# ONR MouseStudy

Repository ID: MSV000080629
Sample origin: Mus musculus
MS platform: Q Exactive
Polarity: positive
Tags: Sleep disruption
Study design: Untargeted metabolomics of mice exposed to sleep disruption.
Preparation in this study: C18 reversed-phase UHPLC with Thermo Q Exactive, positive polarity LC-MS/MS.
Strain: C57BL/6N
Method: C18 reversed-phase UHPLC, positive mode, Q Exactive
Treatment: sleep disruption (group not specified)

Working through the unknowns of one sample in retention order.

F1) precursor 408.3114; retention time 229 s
355.264 100 C24H35O2+ (loss of 2 H2O + NH3)
373.274 41 C24H37O3+ (loss of H2O + NH3)
356.267 29
374.277 13
159.117 11 C12H15+
213.164 10 C16H21+
145.101 8 C11H13+
107.086 7 C8H11+
133.101 7 C10H13+
247.169 7 C16H23O2+
81.070 6 C6H9+
147.117 6 C11H15+
95.086 6 C7H11+
119.086 6 C9H11+
Annotation?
[M+NH4]+ of C24H38O4; a weak lead is 7alpha-hydroxy-3-oxo-5beta-cholan-24-oate, CC(CCC(=O)O)C1CCC2C3C(O)CC4CC(=O)CCC4(C)C3CCC12C or something close to it. Likely class: Steroids and steroid derivatives.
Candidates for C24H38O4 [M+NH4]+, with the chance of each: 0.30 Apocholic acid, CC(CCC(=O)O)C1CCC2=C3CCC4CC(O)CCC4(C)C3CC(O)C21C; 0.12 7alpha-hydroxy-3-oxo-5beta-cholan-24-oate, CC(CCC(=O)O)C1CCC2C3C(O)CC4CC(=O)CCC4(C)C3CCC12C; 0.58 none of these

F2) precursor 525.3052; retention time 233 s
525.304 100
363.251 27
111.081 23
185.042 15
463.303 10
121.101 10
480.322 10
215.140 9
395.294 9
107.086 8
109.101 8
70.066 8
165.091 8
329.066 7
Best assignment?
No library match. No formula scored well. Mass differences fit C6H10O5 to 363.251. Low-mass fragments fit 109.101 C8H13+, 107.086 C8H11+, 70.066 C4H8N+. Often a marker: 70.066 (proline immonium); isomers are possible.

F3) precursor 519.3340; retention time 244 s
109.065 100 C7H9O+
111.080 36 C7H11O+
95.086 34 C7H11+
219.138 33 C14H19O2+
305.246 33 C20H33O2+
173.133 31 C13H17+
81.070 30 C6H9+
121.101 28
133.101 27 C10H13+
147.117 26 C11H15+
107.086 25 C8H11+
119.086 25 C9H11+
159.117 24 C12H15+
109.101 24 C8H13+
Which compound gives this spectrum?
Ion C30H47O7+, likely [M+H]+ of C30H46O7; structure open.

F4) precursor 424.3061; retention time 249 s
371.258 100 C24H35O3+ (loss of 2 H2O + NH3)
353.248 86 C24H33O2+ (loss of H9NO3)
405.264 41
372.262 30
95.086 25 C7H11+
354.251 25
93.070 20 C7H9+
406.267 19
145.101 18 C11H13+
389.269 18 C24H37O4+ (loss of H2O + NH3)
404.214 18
159.117 18 C12H15+
81.070 17 C6H9+
147.117 16 C11H15+
Which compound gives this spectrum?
Likely 3-alpha-7-beta-12-keto, CC(CCC(=O)O)C1CCC2C3C(O)CC4CC(O)CCC4(C)C3CC(=O)C12C or a close isomer (C24H38O5, [M+NH4]+). Likely class: Steroids and steroid derivatives.
Candidates for C24H38O5 [M+NH4]+, with the chance of each: 0.33 3-alpha-7-beta-12-keto, CC(CCC(=O)O)C1CCC2C3C(O)CC4CC(O)CCC4(C)C3CC(=O)C12C; 0.04 CC(CCC(=O)O)C1CCC2C3C(O)CC4CC(O)CCC4(C)C3C(=O)CC12C; 0.04 CC(CCC(=O)O)C1CCC2C3CCC4CC(O)CC(=O)C4(C)C3CC(O)C12C; 0.04 CC(CCC(=O)O)C1CCC2C3OC(=O)CC4CC(O)CCC4(C)C3CCC12C; 0.04 CC(CCC(=O)O)C1CCC2C3CCC4CC(O)CCC4(C)C3CC(=O)OC12C; 0.51 none of these

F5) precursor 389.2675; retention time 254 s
85.029 100 C4H5O2+
389.268 58 C24H37O4+ precursor
353.248 49 C24H33O2+ (loss of 2 H2O)
335.237 24 C24H31O+ (loss of 3 H2O)
371.258 24 C24H35O3+ (loss of H2O)
95.085 19 C7H11+
135.117 17 C10H15+
354.251 16
60.081 16
159.117 15 C12H15+
81.070 15 C6H9+
121.101 15
157.101 14 C12H13+
107.085 14 C8H11+
What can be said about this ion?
Composition C24H37O4+; not identified further. Likely class: Steroids and steroid derivatives.
Candidates, with the chance of each: 0.30 CC(CCC(=O)O)C1CCC2C3C(=O)C(O)C4CC(O)CCC4(C)C3CCC12C as [M+H-H2O]+; 0.07 9(11),(5beta)-Cholenic acid-3alpha-ol-12-one, CC(CCC(=O)O)C1CCC2C3CCC4CC(O)CCC4(C)C3=CC(=O)C12C as [M+H]+; 0.05 3beta-Hydroxy-11-oxo-5beta-chol-8-en-24-oic Acid, CC(CCC(=O)O)C1CCC2C3=C(C(=O)CC21C)C1(C)CCC(O)CC1CC3 as [M+H]+; 0.04 3,6-Diketocholanic acid, CC(CCC(=O)O)C1CCC2C3CC(=O)C4CC(=O)CCC4(C)C3CCC12C as [M+H]+; 0.54 none of these

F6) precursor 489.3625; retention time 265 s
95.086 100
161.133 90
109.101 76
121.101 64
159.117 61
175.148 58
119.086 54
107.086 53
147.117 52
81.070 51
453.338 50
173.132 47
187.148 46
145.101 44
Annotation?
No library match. Candidate ion formulas, none certain: C27H53O5S+, score 0.12. Low-mass fragments fit 173.132 C13H17+, 161.133 C12H17+, 159.117 C12H15+, 147.117 C11H15+, 145.101 C11H13+, 119.086 C9H11+, 109.101 C8H13+, 107.086 C8H11+, 95.086 C7H11+, 81.070 C6H9+.

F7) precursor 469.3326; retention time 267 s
327.116 100
111.080 94 C7H11O+
95.086 94 C7H11+
228.048 83
201.164 72 C15H21+
187.148 67 C14H19+
159.117 66 C12H15+
173.133 64 C13H17+
119.086 63 C9H11+
145.101 54 C11H13+
191.143 53 C13H19O+
107.086 52 C8H11+
121.101 49
161.132 48 C12H17+
Which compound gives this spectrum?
Composition C30H45O4+; not identified further.

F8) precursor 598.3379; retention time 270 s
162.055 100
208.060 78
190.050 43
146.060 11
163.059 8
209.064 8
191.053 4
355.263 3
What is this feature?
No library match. Candidate ion formulas, none certain: C31H52NO8S+, score 0.19.

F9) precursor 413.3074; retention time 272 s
85.029 100 C4H5O2+
413.310 19 C27H41O3+ precursor
60.081 16
95.086 9 C7H11+
81.070 9 C6H9+
67.055 7 C5H7+
121.101 6
109.101 6 C8H13+
145.049 6
86.032 5
144.102 5
135.117 5 C10H15+
69.070 5 C5H9+
93.070 4 C7H9+
Which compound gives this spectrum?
Ion formula probably C27H41O3+. This scan alone may not settle the call.

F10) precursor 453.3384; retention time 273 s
95.086 100 C7H11+
109.101 80 C8H13+
121.101 72
159.117 69 C12H15+
107.086 60 C8H11+
81.070 58 C6H9+
133.101 56 C10H13+
201.164 56 C15H21+
147.117 56 C11H15+
119.086 55 C9H11+
187.148 54 C14H19+
111.080 53 C7H11O+
173.132 53 C13H17+
149.132 51 C11H17+
What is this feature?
Composition C30H45O3+; not identified further. This scan alone may not settle the call.

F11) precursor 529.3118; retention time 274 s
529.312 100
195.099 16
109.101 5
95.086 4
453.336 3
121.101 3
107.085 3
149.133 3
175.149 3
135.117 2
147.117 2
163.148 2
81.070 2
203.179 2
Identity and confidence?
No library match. Candidate ion formulas, none certain: C29H46NaO7+, score 0.33. Low-mass fragments fit 163.148 C12H19+, 149.133 C11H17+, 147.117 C11H15+, 135.117 C10H15+, 109.101 C8H13+, 107.085 C8H11+, 95.086 C7H11+, 81.070 C6H9+.

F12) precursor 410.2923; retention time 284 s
410.291 100 C23H40NO5+ precursor
85.028 47 C4H5O2+
95.086 31 C7H11+
81.070 26 C6H9+
60.081 26 C3H10N+
189.164 20 C14H21+
351.215 20 C20H31O5+ (loss of C3H9N)
107.086 20 C8H11+
109.101 19 C8H13+
121.101 18
133.101 15 C10H13+
119.086 15 C9H11+
159.117 15 C12H15+
161.132 15 C12H17+
What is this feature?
A weak lead: CAR 16:3;O, C23H39NO5, [M+H]+.

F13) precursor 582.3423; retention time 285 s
146.060 100 C9H8NO+
192.065 83 C10H10NO3+
174.055 53 C10H8NO2+
147.063 9
193.069 8
175.058 5
355.263 3
What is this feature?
Ion formula probably C34H48NO7+.

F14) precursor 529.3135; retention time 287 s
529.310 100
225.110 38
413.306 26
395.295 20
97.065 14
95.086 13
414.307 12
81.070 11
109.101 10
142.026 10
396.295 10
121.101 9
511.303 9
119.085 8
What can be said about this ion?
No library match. No formula scored well. Mass differences fit H2O to 511.303. Low-mass fragments fit 119.085 C9H11+, 109.101 C8H13+, 95.086 C7H11+, 81.070 C6H9+.

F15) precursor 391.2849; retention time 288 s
149.023 100 C8H5O3+
355.263 51 C24H35O2+ (loss of 2 H2O)
85.029 34 C4H5O2+
71.086 19 C5H11+
110.071 18
159.117 18 C12H15+
114.091 16
91.054 16 C7H7+
95.086 15 C7H11+
57.070 15 C4H9+
145.101 14 C11H13+
156.077 14
81.070 14 C6H9+
161.133 14 C12H17+
Identity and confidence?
Ion C24H39O4+, likely [M+H]+ of C24H38O4; structure open. Likely class: Steroids and steroid derivatives.
Candidates for C24H38O4 [M+H]+, with the chance of each: 0.19 3beta,7beta-Dihydroxychol-5-en-24-oic Acid, CC(CCC(=O)O)C1CCC2C3C(O)C=C4CC(O)CCC4(C)C3CCC12C; 0.19 3alpha,12alpha-Dihydroxy-5beta-chol-14-en-24-oic Acid, CC(CCC(=O)O)C1CC=C2C3CCC4CC(O)CCC4(C)C3CC(O)C21C; 0.09 3beta,6beta-Dihydroxychol-4-en-24-oic Acid, CC(CCC(=O)O)C1CCC2C3CC(O)C4=CC(O)CCC4(C)C3CCC12C; 0.53 none of these

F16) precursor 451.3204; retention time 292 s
140.068 100
451.321 68 C30H43O3+ precursor
109.101 57 C8H13+
95.086 57 C7H11+
201.164 55 C15H21+
189.164 50 C14H21+
121.101 39
107.085 39 C8H11+
159.117 39 C12H15+
119.086 36 C9H11+
173.132 36 C13H17+
81.070 34 C6H9+
145.101 32 C11H13+
161.133 32 C12H17+
Which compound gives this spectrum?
Composition C30H43O3+; not identified further.

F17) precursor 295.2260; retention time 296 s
106.065 100
260.164 29
277.216 29 C18H29O2+ (loss of H2O)
81.070 23 C6H9+
67.055 21 C5H7+
95.086 17 C7H11+
93.070 16 C7H9+
109.101 15 C8H13+
121.101 14
107.086 14 C8H11+
97.101 13 C7H13+
135.117 13 C10H15+
125.096 11 C8H13O+
83.086 10 C6H11+
What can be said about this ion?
Composition C18H31O3+; not identified further.

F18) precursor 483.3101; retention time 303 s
483.307 100 C28H44NaO5+ precursor
411.326 72
429.337 43
85.029 35 C4H5O2+
412.329 28
430.340 20
95.086 18 C7H11+
285.242 17 C17H33O3+
145.101 15 C11H13+
109.101 13 C8H13+
81.070 13 C6H9+
107.086 12 C8H11+
140.068 11
97.101 11 C7H13+
What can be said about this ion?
Ion formula probably C28H44NaO5+.

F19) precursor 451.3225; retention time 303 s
140.068 100
95.086 81 C7H11+
109.101 80 C8H13+
107.085 63 C8H11+
147.117 62 C11H15+
159.117 60 C12H15+
81.070 57 C6H9+
121.101 46
133.101 46 C10H13+
93.070 44 C7H9+
119.085 43 C9H11+
175.148 43 C13H19+
145.101 42 C11H13+
173.133 41 C13H17+
Best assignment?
Composition C30H43O3+; not identified further.

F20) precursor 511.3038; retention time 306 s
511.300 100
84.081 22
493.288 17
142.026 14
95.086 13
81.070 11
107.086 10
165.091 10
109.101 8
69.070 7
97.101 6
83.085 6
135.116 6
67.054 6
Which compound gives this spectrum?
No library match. No formula scored well. Low-mass fragments fit 135.116 C10H15+, 109.101 C8H13+, 107.086 C8H11+, 97.101 C7H13+, 95.086 C7H11+, 84.081 C5H10N+, 83.085 C6H11+, 81.070 C6H9+, 69.070 C5H9+, 67.054 C5H7+. Often a marker: 84.081 (lysine or pipecolate immonium); isomers are possible.
